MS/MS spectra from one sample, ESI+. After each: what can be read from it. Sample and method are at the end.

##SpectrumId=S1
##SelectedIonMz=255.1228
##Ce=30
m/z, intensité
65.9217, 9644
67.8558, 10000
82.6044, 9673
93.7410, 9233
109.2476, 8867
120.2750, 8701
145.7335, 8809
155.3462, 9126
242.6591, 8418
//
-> Best ion formula, uncertain: C13H19O5+. This scan alone may not settle the call. Much of the strong signal is not assigned to this ion. The spectrum may be mixed. tR 13.7 min.

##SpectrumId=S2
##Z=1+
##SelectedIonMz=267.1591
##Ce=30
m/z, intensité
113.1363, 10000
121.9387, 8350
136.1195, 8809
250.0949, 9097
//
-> Best ion formula, uncertain: C15H23O4+. This scan alone may not settle the call. Much of the strong signal is not assigned to this ion. tR 13.7 min.

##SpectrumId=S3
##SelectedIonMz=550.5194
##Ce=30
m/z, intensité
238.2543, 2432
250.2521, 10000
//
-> A weak lead: Cer 35:2;O2, C35H67NO3, [M+H]+. (p = 0.65) The spectrum may be mixed. tR 13.7 min.
Peak assignments: 250.2521 = C17H32N+

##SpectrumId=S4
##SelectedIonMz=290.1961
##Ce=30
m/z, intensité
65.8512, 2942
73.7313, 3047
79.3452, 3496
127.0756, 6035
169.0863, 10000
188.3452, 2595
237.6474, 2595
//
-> Best ion formula, uncertain: C14H28NO5+. This scan alone may not settle the call. Much of the strong signal is not assigned to this ion. The spectrum may be mixed. tR 13.7 min.

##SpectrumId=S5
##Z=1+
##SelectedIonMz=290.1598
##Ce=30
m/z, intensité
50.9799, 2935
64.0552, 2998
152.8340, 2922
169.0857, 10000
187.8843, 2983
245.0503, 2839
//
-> The ion is C13H24NO6+. This scan alone may not settle the call. Much of the strong signal is not assigned to this ion. tR 13.7 min.

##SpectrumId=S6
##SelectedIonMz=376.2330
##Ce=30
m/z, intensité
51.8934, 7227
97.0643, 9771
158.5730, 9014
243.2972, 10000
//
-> Best ion formula, uncertain: C18H34NO7+. This scan alone may not settle the call. Much of the strong signal is not assigned to this ion. tR 13.7 min.

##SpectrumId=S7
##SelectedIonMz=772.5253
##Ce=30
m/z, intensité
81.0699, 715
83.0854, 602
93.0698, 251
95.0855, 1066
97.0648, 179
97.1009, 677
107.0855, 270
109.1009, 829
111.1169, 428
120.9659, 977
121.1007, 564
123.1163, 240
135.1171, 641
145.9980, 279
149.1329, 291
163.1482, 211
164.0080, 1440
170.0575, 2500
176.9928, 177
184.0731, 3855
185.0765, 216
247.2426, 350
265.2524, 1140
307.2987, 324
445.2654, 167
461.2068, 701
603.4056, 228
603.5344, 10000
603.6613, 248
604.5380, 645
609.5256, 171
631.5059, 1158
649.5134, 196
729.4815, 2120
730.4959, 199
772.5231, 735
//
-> Best ion formula, uncertain: C43H76NNaO7P+. This scan alone may not settle the call. (p = 0.75) The spectrum may be mixed. tR 13.7 min.
Peak assignments: 772.5231 = C43H76NNaO7P+ (precursor) | 729.4815 = C41H71NaO7P+ | 603.5344 = C39H71O4+ | 461.2068 = C23H35NaO6P+ | 265.2524 = C18H33O+ | 164.0080 = C2H8NNaO4P+ | 135.1171 = C10H15+ | 121.1007 = C9H13+ | 111.1169 = C8H15+ | 109.1009 = C8H13+ | 97.1009 = C7H13+ | 95.0855 = C7H11+ | 83.0854 = C6H11+ | 81.0699 = C6H9+

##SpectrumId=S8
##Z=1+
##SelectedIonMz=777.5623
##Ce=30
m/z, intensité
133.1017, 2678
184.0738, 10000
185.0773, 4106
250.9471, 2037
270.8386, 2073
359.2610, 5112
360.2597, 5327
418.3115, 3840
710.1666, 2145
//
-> The ion is C45H79NO7P+. What was isolated is the M+1 isotope of that ion. tR 13.7 min.

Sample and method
Species: Caenorhabditis elegans
Mass spectrometer: Thermo Orbitrap ID-X Tribrid
Time: day 1 adult
Medium: NGM plates with OP50, 51 mM NaCl
Material: whole worms (day 1 adults)
Method: positive mode lipidomics, C18
Genotype: wild type
This injection: sample source: C.Elegans tissue
Data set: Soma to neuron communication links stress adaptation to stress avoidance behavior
